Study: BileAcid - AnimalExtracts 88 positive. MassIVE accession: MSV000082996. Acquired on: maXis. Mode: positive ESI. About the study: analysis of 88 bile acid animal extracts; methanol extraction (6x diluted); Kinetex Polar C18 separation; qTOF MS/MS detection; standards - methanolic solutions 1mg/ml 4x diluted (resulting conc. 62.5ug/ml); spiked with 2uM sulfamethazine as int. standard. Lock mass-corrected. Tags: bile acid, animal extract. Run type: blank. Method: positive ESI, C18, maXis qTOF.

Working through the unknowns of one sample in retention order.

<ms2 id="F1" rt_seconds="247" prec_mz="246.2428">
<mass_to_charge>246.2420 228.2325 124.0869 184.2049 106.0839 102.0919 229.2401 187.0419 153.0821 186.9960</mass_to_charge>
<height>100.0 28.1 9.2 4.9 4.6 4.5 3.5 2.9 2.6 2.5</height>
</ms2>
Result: The ion is C14H32NO2+. This scan alone may not settle the call. Estimated probability 0.98.
Fragment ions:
184.2049 C12H26N+
228.2325 C14H30NO+
246.2420 precursor

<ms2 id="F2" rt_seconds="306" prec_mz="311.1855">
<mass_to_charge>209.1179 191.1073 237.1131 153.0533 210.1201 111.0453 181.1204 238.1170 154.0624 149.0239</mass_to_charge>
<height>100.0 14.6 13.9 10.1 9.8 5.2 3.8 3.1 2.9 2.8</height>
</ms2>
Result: Best ion formula, uncertain: C17H27O5+. This spectrum alone may not be enough to confirm it. Estimated probability 0.57.
Fragment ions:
191.1073 C12H15O2+
209.1179 C12H17O3+

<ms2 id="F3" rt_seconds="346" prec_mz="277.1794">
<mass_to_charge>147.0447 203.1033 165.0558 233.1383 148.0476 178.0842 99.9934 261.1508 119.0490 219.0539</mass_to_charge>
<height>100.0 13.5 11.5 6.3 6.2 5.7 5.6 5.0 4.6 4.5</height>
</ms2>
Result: Best ion formula, uncertain: C17H25O3+. This spectrum alone may not be enough to confirm it. Estimated probability 0.75.
Fragment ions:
119.0490 C8H7O+
147.0447 C9H7O2+

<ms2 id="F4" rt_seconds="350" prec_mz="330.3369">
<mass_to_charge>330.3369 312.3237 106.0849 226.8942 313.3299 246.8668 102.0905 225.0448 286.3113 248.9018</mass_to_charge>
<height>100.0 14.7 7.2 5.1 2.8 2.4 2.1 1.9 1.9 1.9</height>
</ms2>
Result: Best ion formula, uncertain: C20H44NO2+.

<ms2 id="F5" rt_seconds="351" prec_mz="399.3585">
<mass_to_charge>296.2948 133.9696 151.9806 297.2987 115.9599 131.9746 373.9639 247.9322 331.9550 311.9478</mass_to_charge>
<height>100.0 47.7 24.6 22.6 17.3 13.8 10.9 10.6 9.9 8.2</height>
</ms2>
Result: Likely pendecamaine, CCCCCCCCCCCCCCCC(=O)NCCC[N+](C)(C)CC(=O)[O-] or a close isomer (C23H46N2O3, [M+H]+). Much of the strong signal is not assigned to this ion.

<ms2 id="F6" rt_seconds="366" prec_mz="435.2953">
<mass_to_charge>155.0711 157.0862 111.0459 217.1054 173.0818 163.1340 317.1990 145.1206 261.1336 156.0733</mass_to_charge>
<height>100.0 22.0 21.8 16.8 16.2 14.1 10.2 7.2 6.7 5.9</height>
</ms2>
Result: Tentatively Bis[2-(2-butoxyethoxy)ethyl] hexandioate, CCCCOCCOCCOC(=O)CCCCC(=O)OCCOCCOCCCC or a related isomer (C22H42O8, [M+H]+). This ion alone may not settle the call. Estimated probability 0.54.
Fragment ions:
155.0711 C8H11O3+
157.0862 C8H13O3+
261.1336 C12H21O6+

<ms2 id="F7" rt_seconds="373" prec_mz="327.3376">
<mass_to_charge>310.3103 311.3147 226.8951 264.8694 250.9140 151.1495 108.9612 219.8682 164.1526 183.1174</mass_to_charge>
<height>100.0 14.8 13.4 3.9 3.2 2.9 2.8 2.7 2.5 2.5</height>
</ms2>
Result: Tentatively palmitoylputrescine, CCCCCCCCCCCCCCCC(=O)NCCCCN or a related isomer (C20H42N2O, [M+H]+). Estimated probability 0.53.
Fragment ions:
310.3103 C20H40NO+

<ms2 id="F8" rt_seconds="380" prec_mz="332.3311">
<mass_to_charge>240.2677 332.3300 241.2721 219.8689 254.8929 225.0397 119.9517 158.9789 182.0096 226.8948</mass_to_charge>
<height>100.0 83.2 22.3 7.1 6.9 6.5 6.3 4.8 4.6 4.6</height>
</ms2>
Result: Tentatively Benzyl-dimethyl-tetradecylammonium, CCCCCCCCCCCCCC[N+](C)(C)Cc1ccccc1 or a related isomer (C23H42N, [M]+). Class: Benzene and substituted derivatives. Estimated probability 0.66.
Fragment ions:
240.2677 C16H34N+
332.3300 precursor
Chance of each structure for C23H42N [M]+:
Benzyl-dimethyl-tetradecylammonium, CCCCCCCCCCCCCC[N+](C)(C)Cc1ccccc1, p=0.66
benzyl-dodecyl-diethylazanium, CCCCCCCCCCCC[N+](CC)(CC)Cc1ccccc1, p=0.03
something else, p=0.31

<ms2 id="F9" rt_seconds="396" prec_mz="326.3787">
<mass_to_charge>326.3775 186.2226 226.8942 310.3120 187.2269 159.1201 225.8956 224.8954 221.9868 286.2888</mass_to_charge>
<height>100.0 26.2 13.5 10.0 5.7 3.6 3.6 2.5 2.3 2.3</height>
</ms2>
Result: Best ion formula, uncertain: C22H48N+.

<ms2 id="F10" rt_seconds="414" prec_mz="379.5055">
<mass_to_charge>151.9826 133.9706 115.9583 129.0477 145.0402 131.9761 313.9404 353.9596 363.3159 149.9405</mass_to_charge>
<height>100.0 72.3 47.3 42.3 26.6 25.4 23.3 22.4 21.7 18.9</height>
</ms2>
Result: Likely inorganic or metal-containing ion. Estimated probability 0.65.

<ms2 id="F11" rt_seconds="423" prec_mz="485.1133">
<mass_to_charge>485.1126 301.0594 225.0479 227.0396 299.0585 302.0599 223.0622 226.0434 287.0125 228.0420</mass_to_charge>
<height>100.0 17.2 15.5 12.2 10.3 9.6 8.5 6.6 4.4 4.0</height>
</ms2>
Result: Best ion formula, uncertain: C23H21F3N2NaO3S+. This ion alone may not settle the call. Estimated probability 0.85.
Fragment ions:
226.0434 C12H7F2NNa+
485.1126 precursor

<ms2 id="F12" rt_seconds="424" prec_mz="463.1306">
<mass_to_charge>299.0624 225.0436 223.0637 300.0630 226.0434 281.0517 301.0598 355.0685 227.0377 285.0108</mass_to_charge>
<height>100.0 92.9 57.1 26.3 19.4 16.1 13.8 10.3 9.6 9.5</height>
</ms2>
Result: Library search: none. Formula: undetermined.

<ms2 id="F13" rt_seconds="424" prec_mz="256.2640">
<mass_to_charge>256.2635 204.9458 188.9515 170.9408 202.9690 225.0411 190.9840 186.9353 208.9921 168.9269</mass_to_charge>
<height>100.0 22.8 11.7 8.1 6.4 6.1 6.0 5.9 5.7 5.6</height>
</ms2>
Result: Best ion formula, uncertain: C16H34NO+. This scan alone may not settle the call.

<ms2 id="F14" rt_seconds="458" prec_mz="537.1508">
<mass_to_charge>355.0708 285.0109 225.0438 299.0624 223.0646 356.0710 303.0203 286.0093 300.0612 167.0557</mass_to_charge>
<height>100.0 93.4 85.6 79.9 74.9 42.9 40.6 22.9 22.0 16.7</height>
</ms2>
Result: Likely siloxane background ion. Estimated probability 0.95.

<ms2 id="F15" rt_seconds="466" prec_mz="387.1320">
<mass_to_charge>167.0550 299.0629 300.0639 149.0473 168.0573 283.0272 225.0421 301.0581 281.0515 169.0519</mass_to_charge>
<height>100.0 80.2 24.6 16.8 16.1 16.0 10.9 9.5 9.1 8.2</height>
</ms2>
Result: Likely siloxane background ion. Estimated probability 0.95.
